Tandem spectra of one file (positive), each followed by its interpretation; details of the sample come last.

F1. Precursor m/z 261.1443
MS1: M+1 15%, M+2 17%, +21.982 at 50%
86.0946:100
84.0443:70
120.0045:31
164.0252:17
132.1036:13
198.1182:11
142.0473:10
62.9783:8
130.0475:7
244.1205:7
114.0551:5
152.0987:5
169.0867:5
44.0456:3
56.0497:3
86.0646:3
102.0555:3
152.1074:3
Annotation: Ion formula C11H21N2O5+; adduct and structure open. A better scan would help confirm this. Much of the strong signal is not assigned to this ion. tR 5.9 min.

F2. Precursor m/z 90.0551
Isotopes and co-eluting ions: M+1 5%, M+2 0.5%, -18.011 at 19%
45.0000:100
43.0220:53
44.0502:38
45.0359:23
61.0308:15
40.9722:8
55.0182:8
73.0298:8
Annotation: Ion formula C3H8NO2+; adduct and structure open. Much of the strong signal is not assigned to this ion. tR 5.9 min.

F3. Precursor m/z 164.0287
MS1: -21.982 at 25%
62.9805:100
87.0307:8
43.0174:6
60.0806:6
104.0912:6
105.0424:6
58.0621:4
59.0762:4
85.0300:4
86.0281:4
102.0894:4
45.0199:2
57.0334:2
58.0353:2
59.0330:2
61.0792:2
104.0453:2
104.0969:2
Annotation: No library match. Formula: undetermined. tR 5.8 min.

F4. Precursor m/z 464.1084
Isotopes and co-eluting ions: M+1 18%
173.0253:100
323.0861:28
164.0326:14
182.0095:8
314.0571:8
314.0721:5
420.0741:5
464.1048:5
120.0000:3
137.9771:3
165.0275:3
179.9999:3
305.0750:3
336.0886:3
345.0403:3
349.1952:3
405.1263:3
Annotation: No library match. Formula: undetermined. tR 5.8 min.

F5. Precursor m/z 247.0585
98.9829:100 [H4O4P+]
57.0314:6
80.9708:4
115.0870:2
121.0042:2
173.0271:2
Annotation: Ion formula C6H16O8P+; adduct and structure open. A better scan would help confirm this. Confidence 0.95. tR 5.8 min.
Structure candidates for C6H15O8P [M+H]+, most likely first: 0.18 glycero-3-phospho-(1'-glycerol), O=P(O)(OCC(O)CO)OCC(O)CO | 0.04 O=P(O)(OCC(O)CO)OC(CO)CO | 0.78 something else

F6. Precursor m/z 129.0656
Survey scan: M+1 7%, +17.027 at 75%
83.0616:100 [C4H7N2+ loss of CH2O2]
56.0497:45 [C3H6N+ loss of C2H3NO2]
66.0366:11
43.0441:3
Annotation: Tentatively 2-Amino-4-cyanobutanoic acid, N#CCCC(N)C(=O)O (C5H8N2O2, [M+H]+). Likely class: Carboxylic acids and derivatives. Confidence 0.68. tR 5.7 min.
Structure candidates for C5H8N2O2 [M+H]+, most likely first: 0.68 2-Amino-4-cyanobutanoic acid, N#CCCC(N)C(=O)O | 0.07 1,2,3,4-tetrahydropyridazine-3-carboxylic acid, O=C(O)C1CC=CNN1 | 0.07 1,2,3,6-tetrahydropyrazine-2-carboxylic acid, O=C(O)C1CN=CCN1 | 0.18 something else

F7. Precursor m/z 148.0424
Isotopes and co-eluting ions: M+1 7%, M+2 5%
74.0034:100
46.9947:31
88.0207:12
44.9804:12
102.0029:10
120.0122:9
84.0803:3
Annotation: Ion formula C5H10NO2S+; adduct and structure open. tR 5.9 min.

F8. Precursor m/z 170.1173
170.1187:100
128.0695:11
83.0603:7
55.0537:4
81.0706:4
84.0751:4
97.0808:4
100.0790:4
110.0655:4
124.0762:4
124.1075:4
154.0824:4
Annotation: Ion C9H16NO2+, likely [M+H]+ of C9H15NO2; structure open. tR 5.7 min.

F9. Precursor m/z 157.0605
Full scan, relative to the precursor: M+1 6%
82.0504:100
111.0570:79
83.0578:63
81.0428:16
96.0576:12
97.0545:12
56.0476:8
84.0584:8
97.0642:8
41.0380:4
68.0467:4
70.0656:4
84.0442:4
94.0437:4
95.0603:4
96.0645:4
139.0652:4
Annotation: Ion formula probably C6H9N2O3+. The call may need more than this one scan. tR 5.8 min.

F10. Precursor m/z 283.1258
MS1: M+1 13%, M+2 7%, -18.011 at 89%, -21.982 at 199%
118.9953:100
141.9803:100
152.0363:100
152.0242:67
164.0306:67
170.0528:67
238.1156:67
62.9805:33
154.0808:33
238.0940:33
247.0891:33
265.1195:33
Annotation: Ion formula C11H20N2NaO5+; adduct and structure open. Another ion of the same compound would help confirm this. tR 5.9 min.

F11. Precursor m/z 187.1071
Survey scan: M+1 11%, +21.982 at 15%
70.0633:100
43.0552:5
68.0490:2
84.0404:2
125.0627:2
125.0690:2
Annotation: Ion formula probably C8H15N2O3+. tR 5.8 min.

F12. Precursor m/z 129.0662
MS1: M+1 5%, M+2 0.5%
83.0589:100 [C4H7N2+ loss of CH2O2]
56.0486:32 [C3H6N+ loss of C2H3NO2]
66.0331:9 [C4H4N+ loss of CH5NO2]
Annotation: Tentatively 2-Amino-4-cyanobutanoic acid, N#CCCC(N)C(=O)O (C5H8N2O2, [M+H]+). Likely class: Carboxylic acids and derivatives. Confidence 0.68. tR 5.9 min.
Structure candidates for C5H8N2O2 [M+H]+, most likely first: 0.68 2-Amino-4-cyanobutanoic acid, N#CCCC(N)C(=O)O | 0.07 1,2,3,4-tetrahydropyridazine-3-carboxylic acid, O=C(O)C1CC=CNN1 | 0.07 1,2,3,6-tetrahydropyrazine-2-carboxylic acid, O=C(O)C1CN=CCN1 | 0.18 something else

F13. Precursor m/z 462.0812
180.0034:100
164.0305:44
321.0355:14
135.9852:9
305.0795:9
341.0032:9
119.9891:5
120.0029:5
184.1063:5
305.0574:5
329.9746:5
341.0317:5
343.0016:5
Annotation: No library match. Tentative formulas, best first: C16H20N3O11S+ (95% of fragment height). tR 5.7 min.

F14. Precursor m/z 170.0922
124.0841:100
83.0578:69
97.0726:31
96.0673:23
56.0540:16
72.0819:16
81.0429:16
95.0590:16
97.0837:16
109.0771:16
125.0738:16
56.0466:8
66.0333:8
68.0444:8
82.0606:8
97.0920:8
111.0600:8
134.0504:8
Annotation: Ion formula C7H12N3O2+; adduct and structure open. A better scan would help confirm this. tR 5.9 min.

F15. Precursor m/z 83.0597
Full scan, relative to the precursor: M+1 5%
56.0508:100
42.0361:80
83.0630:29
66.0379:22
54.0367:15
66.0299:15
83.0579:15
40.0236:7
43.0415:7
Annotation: Ion formula C4H7N2+; adduct and structure open. May be an in-source fragment. tR 5.8 min.

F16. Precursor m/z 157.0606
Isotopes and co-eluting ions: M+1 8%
82.0517:100
83.0604:97 [C4H7N2+ from *Cc1c[nH]cn1]
111.0511:62
97.0587:28
81.0454:20 [C4H5N2+ from *Cc1c[nH]cn1]
96.0618:12
56.0466:8
69.0449:8 [C3H5N2+ loss of C3H4O3]
94.0519:8
95.0604:8 [C5H7N2+ loss of CH2O3]
96.0521:8
110.0641:8
54.0346:4
70.0645:4
72.0772:4
84.0443:4
84.0559:4
111.0748:4
Annotation: Likely O=C(O)C(O)Cc1c[nH]cn1 (C6H8N2O3, [M+H]+). Likely class: Azoles. Confidence 0.78. tR 5.9 min.
Structure candidates for C6H8N2O3 [M+H]+, most likely first: 0.78 O=C(O)C(O)Cc1c[nH]cn1 | 0.22 something else

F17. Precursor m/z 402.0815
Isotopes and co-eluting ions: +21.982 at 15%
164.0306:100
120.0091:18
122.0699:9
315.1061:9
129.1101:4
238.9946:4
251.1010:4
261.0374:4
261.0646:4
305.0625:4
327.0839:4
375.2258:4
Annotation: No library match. Tentative formulas, best first: C17H16ClF3N3O3+ (89% of fragment height). tR 5.8 min.

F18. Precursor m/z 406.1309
406.1333:100 [C14H25NNaO11+ precursor]
388.1227:17 [C14H23NNaO10+ loss of H2O]
305.0844:7
203.0557:5 [C8H11O6+]
244.0698:4
305.1065:4 [C9H21O11+]
120.0753:2
185.0322:2
226.0533:2 [C6H12NO8+]
244.1049:2
255.9787:2
265.0255:2
303.1093:2 [C13H19O8+]
346.0873:2
388.0784:2
Annotation: Tentatively Gal.beta.1-4GlcNAc, CC(=O)NC1C(O)OC(CO)C(OC2OC(CO)C(O)C(O)C2O)C1O or a related isomer (C14H25NO11, [M+Na]+). Confidence 0.55. tR 5.8 min.
Structure candidates for C14H25NO11 [M+Na]+, most likely first: 0.33 Gal.beta.1-4GlcNAc, CC(=O)NC1C(O)OC(CO)C(OC2OC(CO)C(O)C(O)C2O)C1O | 0.04 beta-Galf-(1->4)-GlcpNAc, CC(=O)NC1C(O)OC(CO)C(OC2OC(C(O)CO)C(O)C2O)C1O | 0.63 something else

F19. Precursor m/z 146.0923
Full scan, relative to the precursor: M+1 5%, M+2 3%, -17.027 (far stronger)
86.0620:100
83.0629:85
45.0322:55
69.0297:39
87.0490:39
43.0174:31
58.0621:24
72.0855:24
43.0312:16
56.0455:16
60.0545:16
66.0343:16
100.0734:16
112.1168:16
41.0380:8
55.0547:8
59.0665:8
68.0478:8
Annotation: Ion C5H12N3O2+, likely [M+H]+ of C5H11N3O2; structure open. Much of the strong signal is not assigned to this ion. tR 5.8 min.

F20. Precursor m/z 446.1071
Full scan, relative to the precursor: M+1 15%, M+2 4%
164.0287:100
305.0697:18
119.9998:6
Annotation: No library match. Formula: undetermined. tR 5.7 min.

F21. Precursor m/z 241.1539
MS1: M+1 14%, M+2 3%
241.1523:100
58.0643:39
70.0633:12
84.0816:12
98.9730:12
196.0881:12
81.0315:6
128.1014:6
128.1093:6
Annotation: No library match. Formula: undetermined. Fragments with one fitting formula: 84.0816 C5H10N+, 58.0643 C3H8N+. Often a marker: 84.0816 (lysine or pipecolate immonium); isomers are possible. tR 5.8 min.

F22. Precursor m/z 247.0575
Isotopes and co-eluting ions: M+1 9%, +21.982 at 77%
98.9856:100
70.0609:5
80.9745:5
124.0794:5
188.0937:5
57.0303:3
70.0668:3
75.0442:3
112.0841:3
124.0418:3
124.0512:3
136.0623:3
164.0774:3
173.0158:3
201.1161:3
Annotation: Ion formula C6H16O8P+; adduct and structure open. A better scan would help confirm this. tR 5.9 min.

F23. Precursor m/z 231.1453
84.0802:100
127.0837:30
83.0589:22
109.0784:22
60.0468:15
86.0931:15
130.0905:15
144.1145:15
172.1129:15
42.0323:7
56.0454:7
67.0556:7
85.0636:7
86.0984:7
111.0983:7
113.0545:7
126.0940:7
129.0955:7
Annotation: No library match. Formula: undetermined. Fragments with one fitting formula: 84.0802 C5H10N+, 42.0323 C2H4N+. Often a marker: 84.0802 (lysine or pipecolate immonium); isomers are possible. tR 5.9 min.

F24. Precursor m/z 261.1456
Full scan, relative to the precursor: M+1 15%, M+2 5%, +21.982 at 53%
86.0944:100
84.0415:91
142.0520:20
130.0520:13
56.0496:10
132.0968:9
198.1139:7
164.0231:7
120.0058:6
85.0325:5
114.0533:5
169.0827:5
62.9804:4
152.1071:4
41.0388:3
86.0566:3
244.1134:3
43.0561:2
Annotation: Ion formula C11H21N2O5+; adduct and structure open. A better scan would help confirm this. tR 5.9 min.

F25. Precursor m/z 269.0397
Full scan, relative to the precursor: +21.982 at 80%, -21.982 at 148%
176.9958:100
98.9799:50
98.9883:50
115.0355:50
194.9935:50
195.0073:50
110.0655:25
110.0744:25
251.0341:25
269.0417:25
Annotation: Ion formula C6H15NaO8P+; adduct and structure open. Another ion of the same compound would help confirm this. Much of the strong signal is not assigned to this ion. tR 5.8 min.

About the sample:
Organism: Homo sapiens
Acquired on: ABI Sciex 6600 TripleTOF
This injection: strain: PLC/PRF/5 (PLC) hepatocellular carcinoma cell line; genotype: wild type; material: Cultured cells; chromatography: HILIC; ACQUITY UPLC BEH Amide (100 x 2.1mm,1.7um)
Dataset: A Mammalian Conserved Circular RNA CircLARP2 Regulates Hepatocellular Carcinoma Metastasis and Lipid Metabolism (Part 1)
